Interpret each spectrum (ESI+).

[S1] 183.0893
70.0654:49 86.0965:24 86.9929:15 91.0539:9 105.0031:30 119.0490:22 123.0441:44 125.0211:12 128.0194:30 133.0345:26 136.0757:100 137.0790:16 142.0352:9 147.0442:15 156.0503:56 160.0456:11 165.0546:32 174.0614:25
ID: Fragments with one fitting formula: 136.0757 C8H10NO+, 123.0441 C7H7O2+, 91.0539 C7H7+, 86.0965 C5H12N+, 70.0654 C4H8N+. Commonly read as 136.0757 (tyrosine immonium), 86.0965 (leucine or isoleucine immonium), 70.0654 (proline immonium), though other structures fit. No confident formula. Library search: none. tR 0.3 min.

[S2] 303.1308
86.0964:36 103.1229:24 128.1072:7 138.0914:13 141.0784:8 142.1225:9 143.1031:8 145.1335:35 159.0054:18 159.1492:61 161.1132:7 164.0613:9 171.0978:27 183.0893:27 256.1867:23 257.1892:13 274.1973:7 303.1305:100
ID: Losses from the precursor: C6H10O5 to 141.0784. Fragments with one fitting formula: 159.1492 C8H19N2O+, 145.1335 C7H17N2O+, 142.1225 C8H16NO+, 138.0914 C8H12NO+, 128.1072 C7H14NO+, 103.1229 C5H15N2+, 86.0964 C5H12N+. Commonly read as 86.0964 (leucine or isoleucine immonium), though other structures fit. No confident formula. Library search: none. tR 0.3 min.

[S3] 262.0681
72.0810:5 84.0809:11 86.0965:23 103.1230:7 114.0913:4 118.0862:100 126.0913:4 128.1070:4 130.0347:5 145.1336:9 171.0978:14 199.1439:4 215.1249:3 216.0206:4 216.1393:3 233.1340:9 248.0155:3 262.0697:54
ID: Fragments with one fitting formula: 118.0862 C5H12NO2+, 84.0809 C5H10N+. Formula candidates: C6H17NO8P+ 0.14. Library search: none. tR 0.3 min.

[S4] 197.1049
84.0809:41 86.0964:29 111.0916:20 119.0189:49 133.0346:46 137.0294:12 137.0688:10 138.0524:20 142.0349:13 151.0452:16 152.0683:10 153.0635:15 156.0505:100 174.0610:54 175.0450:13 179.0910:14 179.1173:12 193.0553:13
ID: Ion formula probably C8H18KN2O+. This ion alone may not settle the call. Much of the strong signal is not assigned to this ion. tR 0.3 min.

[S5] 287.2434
72.0446:2 72.0810:2 86.0964:4 100.0756:100[C5H10NO+ (*CCCNC(C)=O)] 101.0789:3 103.1228:3 125.1049:5 126.0549:3 143.0314:11 147.0586:3 167.1155:18 171.0989:2 171.1491:88[C9H19N2O+ (*CCCCNCCCNC(C)=O)] 172.1528:5 242.1716:2 251.1360:3 269.2334:4[C14H29N4O+ (loss of H2O)] 287.2435:19[C14H31N4O2+ precursor]
ID: [M+H]+ of C14H30N4O2, probably N1,N12-Diacetylspermine, CC(=O)NCCCNCCCCNCCCNC(C)=O. Class: Carboximidic acids and derivatives. tR 0.3 min.
Structure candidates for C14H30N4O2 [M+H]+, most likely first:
- 0.72 N1,N12-Diacetylspermine, CC(=O)NCCCNCCCCNCCCNC(C)=O
- 0.28 something else

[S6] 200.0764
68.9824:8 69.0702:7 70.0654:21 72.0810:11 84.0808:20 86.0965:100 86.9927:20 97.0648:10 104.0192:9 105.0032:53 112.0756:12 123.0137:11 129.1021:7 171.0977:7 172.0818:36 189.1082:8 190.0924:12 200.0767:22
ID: Losses from the precursor: CO to 172.0818. Fragments with one fitting formula: 129.1021 C6H13N2O+. No confident formula. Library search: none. tR 0.3 min.

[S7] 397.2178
73.0287:9[C3H5O2+] 81.0336:9[C5H5O+] 84.0809:100[C5H10N+] 86.0965:56[C5H12N+] 103.1229:17[C5H15N2+] 111.0440:7[C6H7O2+] 128.1069:13[C7H14NO+] 145.1335:63[C7H17N2O+] 159.1492:4[C8H19N2O+] 164.1069:29[C10H14NO+] 181.1335:38[C10H17N2O+] 194.1175:9[C11H16NO2+] 212.1281:44[C11H18NO3+] 229.1546:42[C11H21N2O3+] 247.1651:10[C11H23N2O4+] 303.1757:5 379.2077:21[C16H31N2O8+ (loss of H2O)] 397.2183:35[C16H33N2O9+ precursor]
ID: Ion formula probably C16H33N2O9+. This ion alone may not settle the call. tR 0.3 min.

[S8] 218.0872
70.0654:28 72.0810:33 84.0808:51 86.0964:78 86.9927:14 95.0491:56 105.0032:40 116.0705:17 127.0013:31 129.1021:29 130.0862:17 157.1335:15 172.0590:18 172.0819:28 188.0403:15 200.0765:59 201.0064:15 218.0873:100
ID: Losses from the precursor: H2O to 200.0765, CH2O2 to 172.0819. No confident formula. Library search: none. tR 0.3 min.

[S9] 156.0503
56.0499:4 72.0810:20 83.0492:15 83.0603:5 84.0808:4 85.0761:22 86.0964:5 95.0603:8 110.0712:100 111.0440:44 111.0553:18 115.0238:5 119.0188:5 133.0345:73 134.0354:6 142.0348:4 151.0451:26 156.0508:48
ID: Probably not a sample metabolite as such: magnesium adduct ion, MgC5H10NO3+. tR 0.3 min.

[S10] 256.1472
84.0808:22[C5H10N+] 85.0761:52[C4H9N2+] 86.0964:27[C5H12N+] 88.0215:31[C3H6NS+] 95.0490:11[C6H7O+] 110.0601:7[C6H8NO+] 117.0480:100[C4H9N2S+] 124.0756:46[C7H10NO+] 125.0055:29[C6H5OS+] 138.0913:8[C8H12NO+] 143.1029:19 153.0368:19[C8H9OS+] 161.1135:15 170.0633:21[C8H12NOS+ (loss of C4H10N2)] 171.1126:9 211.0899:16[C10H15N2OS+ (loss of C2H7N)] 218.9837:17 256.1492:12[C12H22N3OS+ precursor]
ID: Ion C12H22N3OS+, likely [M+H]+ of C12H21N3OS; structure open. tR 0.3 min.

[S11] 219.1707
72.0810:51[C4H10N+] 84.0808:49[C5H10N+] 86.0965:100[C5H12N+] 90.0549:10[C3H8NO2+] 103.0240:9 103.1229:14[C5H15N2+] 105.0032:16 128.0705:11 140.1069:20[C8H14NO+ (loss of C2H9NO2)] 147.0501:17 157.1336:17[C8H17N2O+ (loss of C2H6O2)] 173.0650:11 174.0914:10 191.0764:30 200.0766:14 201.0782:12 201.1224:10 219.1695:11[C10H23N2O3+ precursor]
ID: Ion formula probably C10H23N2O3+. tR 0.3 min.

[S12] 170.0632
61.0110:3 81.0336:3 88.0215:12[C3H6NS+ (loss of C5H6O)] 95.0491:50[C6H7O+ (loss of C2H5NS)] 100.0756:4 110.0600:27[C6H8NO+ (loss of C2H4S)] 125.0055:19[C6H5OS+ (loss of C2H7N)] 125.0232:6 127.0211:4[C6H7OS+ (loss of C2H5N)] 133.0345:8 134.0600:27[C8H8NO+ (loss of H4S)] 143.1029:12 151.0453:3 152.0706:100 153.0744:5 156.0504:9 161.1134:10 170.0634:21[C8H12NOS+ precursor]
ID: Ion formula probably C8H12NOS+. May be an in-source fragment. tR 0.3 min.

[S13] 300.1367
84.0808:4 85.0760:52[C4H9N2+] 86.0964:10[C5H12N+] 88.0215:34[C3H6NS+] 95.0490:10[C6H7O+] 103.1229:5[C5H15N2+] 110.0599:7[C6H8NO+] 110.0963:5[C7H12N+] 117.0480:100[C4H9N2S+] 124.0756:51[C7H10NO+] 125.0054:36[C6H5OS+] 129.0479:7[C5H9N2S+] 138.0912:9[C8H12NO+] 153.0368:17[C8H9OS+] 160.0538:12[C5H10N3OS+] 170.0633:25[C8H12NOS+] 211.0898:13[C10H15N2OS+ (loss of C3H7NO2)] 256.1474:8[C12H22N3OS+ (loss of CO2)]
ID: Ion C13H22N3O3S+, likely [M+H]+ of C13H21N3O3S; structure open. tR 0.3 min.

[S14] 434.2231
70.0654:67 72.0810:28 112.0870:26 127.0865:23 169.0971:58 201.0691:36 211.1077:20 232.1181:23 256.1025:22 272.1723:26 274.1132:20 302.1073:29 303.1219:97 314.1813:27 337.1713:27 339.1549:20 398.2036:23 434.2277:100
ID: Losses from the precursor: 2 H2O to 398.2036. Fragments with one fitting formula: 169.0971 C8H13N2O2+, 127.0865 C6H11N2O+, 112.0870 C5H10N3+, 72.0810 C4H10N+, 70.0654 C4H8N+. Commonly read as 70.0654 (proline immonium), though other structures fit. No confident formula. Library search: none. tR 0.3 min.

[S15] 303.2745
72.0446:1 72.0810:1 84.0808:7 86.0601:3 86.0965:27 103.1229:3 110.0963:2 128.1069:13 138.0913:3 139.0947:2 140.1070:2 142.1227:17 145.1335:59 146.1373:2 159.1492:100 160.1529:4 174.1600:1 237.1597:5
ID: Fragments with one fitting formula: 159.1492 C8H19N2O+, 145.1335 C7H17N2O+, 142.1227 C8H16NO+, 128.1069 C7H14NO+, 86.0965 C5H12N+, 84.0808 C5H10N+. Commonly read as 86.0965 (leucine or isoleucine immonium), though other structures fit. Formula candidates: C15H35N4O2+ 0.09. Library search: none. tR 0.3 min.

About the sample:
Species: Homo sapiens
Acquired on: Q Exactive
Study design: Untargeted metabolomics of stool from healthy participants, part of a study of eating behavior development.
Method: C18 RP-UHPLC, Q Exactive, positive mode
Material: stool
Extract: ethanol-water (9:1)
Clinical group: healthy
Study: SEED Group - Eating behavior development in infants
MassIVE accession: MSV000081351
